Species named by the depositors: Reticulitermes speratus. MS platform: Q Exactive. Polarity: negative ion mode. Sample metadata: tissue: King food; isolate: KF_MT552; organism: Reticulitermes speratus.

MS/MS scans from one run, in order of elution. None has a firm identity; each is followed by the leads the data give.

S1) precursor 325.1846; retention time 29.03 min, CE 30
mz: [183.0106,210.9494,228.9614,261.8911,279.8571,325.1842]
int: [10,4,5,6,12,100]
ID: Tentative composition C18H29O3S-. This spectrum alone may not be enough to confirm it.

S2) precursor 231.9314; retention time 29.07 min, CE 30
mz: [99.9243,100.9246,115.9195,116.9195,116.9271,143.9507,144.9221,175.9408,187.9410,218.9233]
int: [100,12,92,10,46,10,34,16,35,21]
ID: Likely inorganic or metal-containing ion.

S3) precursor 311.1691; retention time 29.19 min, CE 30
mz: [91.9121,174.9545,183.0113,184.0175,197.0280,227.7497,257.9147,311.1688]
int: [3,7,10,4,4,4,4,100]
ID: Tentative composition C17H27O3S-. This spectrum alone may not be enough to confirm it.

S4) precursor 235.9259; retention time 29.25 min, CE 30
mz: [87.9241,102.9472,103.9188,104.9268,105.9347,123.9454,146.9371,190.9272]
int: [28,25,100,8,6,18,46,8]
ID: Likely inorganic or metal-containing ion.

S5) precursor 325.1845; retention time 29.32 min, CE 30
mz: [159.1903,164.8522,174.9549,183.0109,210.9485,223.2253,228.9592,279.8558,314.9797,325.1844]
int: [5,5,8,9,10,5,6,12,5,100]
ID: Tentative composition C18H29O3S-. This spectrum alone may not be enough to confirm it.

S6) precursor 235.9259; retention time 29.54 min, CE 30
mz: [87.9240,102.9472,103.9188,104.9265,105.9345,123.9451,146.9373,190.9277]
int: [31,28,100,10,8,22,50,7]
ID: Likely inorganic or metal-containing ion.

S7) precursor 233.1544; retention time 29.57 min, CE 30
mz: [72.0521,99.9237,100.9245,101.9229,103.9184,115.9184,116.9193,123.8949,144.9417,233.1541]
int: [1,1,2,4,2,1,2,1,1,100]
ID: Likely inorganic or metal-containing ion.

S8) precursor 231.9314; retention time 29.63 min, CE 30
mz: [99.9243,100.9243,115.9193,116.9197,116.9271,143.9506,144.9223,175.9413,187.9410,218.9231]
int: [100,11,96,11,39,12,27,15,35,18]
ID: Likely inorganic or metal-containing ion.

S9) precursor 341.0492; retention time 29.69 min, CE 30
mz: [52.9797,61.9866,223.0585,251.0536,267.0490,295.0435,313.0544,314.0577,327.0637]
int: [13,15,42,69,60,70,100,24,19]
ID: Losses from the precursor: CO to 313.0544, CH2O2 to 295.0435, C2H2O3 to 267.0490.

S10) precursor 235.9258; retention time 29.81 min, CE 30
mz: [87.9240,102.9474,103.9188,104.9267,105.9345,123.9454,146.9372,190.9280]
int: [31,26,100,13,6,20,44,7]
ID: Likely inorganic or metal-containing ion.

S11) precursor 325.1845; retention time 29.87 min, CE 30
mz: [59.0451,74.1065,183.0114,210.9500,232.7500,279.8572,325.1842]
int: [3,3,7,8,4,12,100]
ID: Likely formula C18H30O3S ([M-H]-, ion C18H29O3S-).

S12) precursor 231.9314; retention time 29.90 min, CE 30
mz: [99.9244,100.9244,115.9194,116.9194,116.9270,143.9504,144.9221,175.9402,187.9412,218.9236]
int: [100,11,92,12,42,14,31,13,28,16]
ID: Likely inorganic or metal-containing ion.

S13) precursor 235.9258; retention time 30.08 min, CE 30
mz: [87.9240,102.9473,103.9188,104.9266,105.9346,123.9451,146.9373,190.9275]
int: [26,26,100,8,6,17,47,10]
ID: Likely inorganic or metal-containing ion.

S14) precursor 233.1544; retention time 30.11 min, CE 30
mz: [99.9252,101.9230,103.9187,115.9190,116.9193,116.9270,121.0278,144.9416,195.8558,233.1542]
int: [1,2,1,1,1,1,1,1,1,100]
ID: Likely inorganic or metal-containing ion.

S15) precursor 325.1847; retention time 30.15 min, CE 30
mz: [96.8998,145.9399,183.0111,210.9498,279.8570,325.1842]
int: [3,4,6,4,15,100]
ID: Tentative composition C18H29O3S-. This spectrum alone may not be enough to confirm it.

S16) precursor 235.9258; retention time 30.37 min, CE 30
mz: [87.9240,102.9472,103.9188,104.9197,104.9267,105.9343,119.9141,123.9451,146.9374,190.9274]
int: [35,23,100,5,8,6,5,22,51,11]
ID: Likely inorganic or metal-containing ion.

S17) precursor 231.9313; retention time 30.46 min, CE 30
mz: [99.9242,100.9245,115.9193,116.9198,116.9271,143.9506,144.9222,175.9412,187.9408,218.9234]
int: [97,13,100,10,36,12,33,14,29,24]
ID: Likely inorganic or metal-containing ion.

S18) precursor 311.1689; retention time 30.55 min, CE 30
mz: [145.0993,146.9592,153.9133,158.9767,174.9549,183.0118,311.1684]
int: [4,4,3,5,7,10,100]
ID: Tentative composition C17H27O3S-. This spectrum alone may not be enough to confirm it.

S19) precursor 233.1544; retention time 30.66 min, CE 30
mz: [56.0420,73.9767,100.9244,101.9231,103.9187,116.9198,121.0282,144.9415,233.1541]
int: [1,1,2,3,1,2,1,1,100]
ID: Likely inorganic or metal-containing ion.

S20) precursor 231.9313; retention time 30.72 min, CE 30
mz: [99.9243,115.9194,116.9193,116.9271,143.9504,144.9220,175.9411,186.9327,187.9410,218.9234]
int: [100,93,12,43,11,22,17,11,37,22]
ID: Likely inorganic or metal-containing ion.

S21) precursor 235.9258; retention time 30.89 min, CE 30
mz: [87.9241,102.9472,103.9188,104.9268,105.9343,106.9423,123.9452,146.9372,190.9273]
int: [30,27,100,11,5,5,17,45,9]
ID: Likely inorganic or metal-containing ion.

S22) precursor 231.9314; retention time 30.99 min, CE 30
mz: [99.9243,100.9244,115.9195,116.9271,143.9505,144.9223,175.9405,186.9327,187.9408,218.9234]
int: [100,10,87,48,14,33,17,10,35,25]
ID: Likely inorganic or metal-containing ion.

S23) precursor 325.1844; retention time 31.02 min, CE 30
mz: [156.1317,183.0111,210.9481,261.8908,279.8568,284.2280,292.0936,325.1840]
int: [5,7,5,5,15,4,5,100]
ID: Likely formula C18H30O3S ([M-H]-, ion C18H29O3S-).

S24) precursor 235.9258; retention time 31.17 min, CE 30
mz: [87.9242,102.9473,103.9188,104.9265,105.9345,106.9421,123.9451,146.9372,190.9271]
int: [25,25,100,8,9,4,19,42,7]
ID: Likely inorganic or metal-containing ion.

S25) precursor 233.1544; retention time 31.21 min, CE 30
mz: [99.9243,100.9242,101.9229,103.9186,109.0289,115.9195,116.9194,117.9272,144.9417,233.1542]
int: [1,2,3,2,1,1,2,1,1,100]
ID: Likely inorganic or metal-containing ion.

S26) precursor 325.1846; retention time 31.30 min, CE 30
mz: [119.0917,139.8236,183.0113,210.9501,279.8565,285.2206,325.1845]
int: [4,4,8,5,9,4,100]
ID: Likely formula C18H30O3S ([M-H]-, ion C18H29O3S-).

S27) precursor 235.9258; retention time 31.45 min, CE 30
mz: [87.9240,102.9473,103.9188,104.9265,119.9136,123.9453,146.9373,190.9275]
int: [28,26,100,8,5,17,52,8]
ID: Likely inorganic or metal-containing ion.

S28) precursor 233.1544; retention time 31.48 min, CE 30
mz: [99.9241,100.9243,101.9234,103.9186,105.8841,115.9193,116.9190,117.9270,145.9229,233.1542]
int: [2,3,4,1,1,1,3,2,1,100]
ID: Likely inorganic or metal-containing ion.

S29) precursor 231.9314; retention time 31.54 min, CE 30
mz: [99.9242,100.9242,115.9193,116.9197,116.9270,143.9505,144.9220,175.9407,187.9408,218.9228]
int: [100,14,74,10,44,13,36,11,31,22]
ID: Likely inorganic or metal-containing ion.

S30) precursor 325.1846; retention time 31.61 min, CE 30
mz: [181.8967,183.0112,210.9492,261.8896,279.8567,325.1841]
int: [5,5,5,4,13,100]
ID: Tentative composition C18H29O3S-. This spectrum alone may not be enough to confirm it.
